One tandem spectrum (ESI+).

Spectrum(spectrumId="S1", precMz=307.1288, precursorCharge="1+", peakList={156.9533: 23, 164.9197: 12, 185.1351: 21, 243.0811: 14, 245.1268: (12, "C14H17N2O2+"), 261.1222: (13, "C14H17N2O3+"), 263.1383: (14, "C14H19N2O3+"), 289.0811: 19, 289.1166: (91, "C15H17N2O4+"), 307.1276: (999, "C15H19N2O5+ precursor")})
Result: Best ion formula, uncertain: C15H19N2O5+. (p = 0.81). Retention time: 0.7 min.

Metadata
Source given for the study: environmental samples
Instrument: LTQ Orbitrap Elite
Study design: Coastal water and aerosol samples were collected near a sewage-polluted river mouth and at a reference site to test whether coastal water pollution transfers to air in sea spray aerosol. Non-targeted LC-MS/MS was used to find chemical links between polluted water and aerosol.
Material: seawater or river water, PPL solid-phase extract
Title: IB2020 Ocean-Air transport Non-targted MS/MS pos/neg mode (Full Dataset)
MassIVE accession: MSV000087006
